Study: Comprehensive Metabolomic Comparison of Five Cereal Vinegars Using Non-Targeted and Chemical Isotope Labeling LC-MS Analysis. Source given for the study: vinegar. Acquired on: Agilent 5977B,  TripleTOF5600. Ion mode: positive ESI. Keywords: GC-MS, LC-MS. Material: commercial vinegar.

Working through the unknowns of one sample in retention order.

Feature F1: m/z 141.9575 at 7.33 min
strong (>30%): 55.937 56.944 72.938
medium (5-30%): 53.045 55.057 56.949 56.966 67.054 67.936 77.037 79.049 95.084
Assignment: Reads as inorganic or metal-containing ion. Confidence 0.80.

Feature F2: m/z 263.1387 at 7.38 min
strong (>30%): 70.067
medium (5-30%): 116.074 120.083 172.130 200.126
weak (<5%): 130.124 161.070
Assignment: Ion C14H19N2O3+, likely [M+H]+ of C14H18N2O3; structure open. Some main peaks are unassigned, so the spectrum may be mixed.

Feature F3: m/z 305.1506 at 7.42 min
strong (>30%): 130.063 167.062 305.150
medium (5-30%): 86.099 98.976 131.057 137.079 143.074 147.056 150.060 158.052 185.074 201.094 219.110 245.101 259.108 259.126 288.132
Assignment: No confident match or formula.

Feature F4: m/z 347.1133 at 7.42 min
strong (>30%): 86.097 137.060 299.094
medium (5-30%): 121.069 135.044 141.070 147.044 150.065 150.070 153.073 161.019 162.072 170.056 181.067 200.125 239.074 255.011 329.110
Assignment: By mass alone: 86.097 C5H12N+. Commonly read as 86.097 (leucine or isoleucine immonium), though other structures fit.

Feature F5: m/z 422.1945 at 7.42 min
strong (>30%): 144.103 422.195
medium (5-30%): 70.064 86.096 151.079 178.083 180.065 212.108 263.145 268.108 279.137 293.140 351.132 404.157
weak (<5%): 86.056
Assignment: By mass alone: 144.103 C7H14NO2+, 86.096 C5H12N+. Commonly read as 86.096 (leucine or isoleucine immonium), though other structures fit.

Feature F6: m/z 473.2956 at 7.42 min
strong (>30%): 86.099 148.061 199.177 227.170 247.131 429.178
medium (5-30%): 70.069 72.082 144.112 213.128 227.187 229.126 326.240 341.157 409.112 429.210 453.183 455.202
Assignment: Ion C22H41N4O7+, likely [M+H]+ of C22H40N4O7; structure open.

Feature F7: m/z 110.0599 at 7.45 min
strong (>30%): 67.041 80.048
medium (5-30%): 55.054 55.060 55.938 56.968 66.036 82.063 110.059
weak (<5%): 65.041 81.939
Assignment: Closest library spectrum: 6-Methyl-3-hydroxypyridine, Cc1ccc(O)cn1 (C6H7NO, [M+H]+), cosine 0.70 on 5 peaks; too weak to name it. Formula candidates: C6H8NO+ 0.64. If right, neutral C6H7NO, [M+H]+. Assuming C6H8NO+: peaks explained: 80.048 C5H6N+, 55.054 C4H7+.

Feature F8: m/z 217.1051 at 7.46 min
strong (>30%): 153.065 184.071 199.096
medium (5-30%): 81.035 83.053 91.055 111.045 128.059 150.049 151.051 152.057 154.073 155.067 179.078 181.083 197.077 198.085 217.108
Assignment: Losses from the precursor: H2O to 199.096. By mass alone: 91.055 C7H7+.

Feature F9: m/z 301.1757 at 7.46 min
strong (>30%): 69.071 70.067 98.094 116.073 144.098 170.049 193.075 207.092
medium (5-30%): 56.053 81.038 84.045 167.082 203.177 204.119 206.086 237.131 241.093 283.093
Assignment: Ion formula C14H25N2O5+; adduct and structure open. Another ion of the same compound would help confirm this. Some main peaks are unassigned, so the spectrum may be mixed.

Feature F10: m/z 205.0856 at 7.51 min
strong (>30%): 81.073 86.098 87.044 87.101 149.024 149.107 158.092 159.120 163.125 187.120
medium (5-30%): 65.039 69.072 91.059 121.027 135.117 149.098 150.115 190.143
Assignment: Losses from the precursor: C4H8 to 149.024. By mass alone: 87.044 C4H7O2+, 65.039 C5H5+.

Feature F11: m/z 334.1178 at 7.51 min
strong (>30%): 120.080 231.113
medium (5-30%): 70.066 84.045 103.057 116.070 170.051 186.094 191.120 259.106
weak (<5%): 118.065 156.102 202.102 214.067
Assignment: By mass alone: 116.070 C5H10NO2+, 84.045 C4H6NO+, 70.066 C4H8N+. Commonly read as 84.045 (glutamate or glutamine fragment), though other structures fit.

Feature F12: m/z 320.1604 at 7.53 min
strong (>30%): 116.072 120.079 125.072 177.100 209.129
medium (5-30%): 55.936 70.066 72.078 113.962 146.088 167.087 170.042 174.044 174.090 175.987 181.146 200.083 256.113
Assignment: Formula candidates: C16H22N3O4+ 0.53. If right, neutral C16H21N3O4, [M+H]+. Assuming C16H22N3O4+: peaks explained: 209.129 C11H17N2O2+, 200.083 C11H10N3O+, 174.090 C11H12NO+, 125.072 C6H9N2O+, 116.072 C5H10NO2+, 70.066 C4H8N+.

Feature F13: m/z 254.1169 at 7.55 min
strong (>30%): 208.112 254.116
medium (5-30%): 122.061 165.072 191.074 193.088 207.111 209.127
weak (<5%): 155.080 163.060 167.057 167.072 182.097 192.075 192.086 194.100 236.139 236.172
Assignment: Formula candidates: C16H16NO2+ 0.96. If right, neutral C16H15NO2, [M+H]+. Assuming C16H16NO2+: fragments: 208.112 C15H14N+, 182.097 C13H12N+, 122.061 C7H8NO+. Losses from the precursor: CH2O2 to 208.112.

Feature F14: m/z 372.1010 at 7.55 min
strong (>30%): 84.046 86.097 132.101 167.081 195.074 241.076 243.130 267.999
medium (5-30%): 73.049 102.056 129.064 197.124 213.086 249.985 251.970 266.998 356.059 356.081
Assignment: Formula candidates: C16H17F3N3O2S+ 0.89. Assuming C16H17F3N3O2S+: assigned ions: 267.999 C10H4F2N3O2S+, 241.076 C14H10FN2O+, 167.081 C8H11N2O2+, 132.101 C6H14NO2+, 129.064 C3H8F3N2+, 102.056 C4H8NO2+, 86.097 C5H12N+, 84.046 C4H6NO+.

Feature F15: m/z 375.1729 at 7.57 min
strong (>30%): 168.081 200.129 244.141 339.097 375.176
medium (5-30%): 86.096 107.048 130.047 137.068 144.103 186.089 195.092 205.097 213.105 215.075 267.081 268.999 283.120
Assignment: By mass alone: 144.103 C7H14NO2+, 86.096 C5H12N+. Commonly read as 86.096 (leucine or isoleucine immonium), though other structures fit.
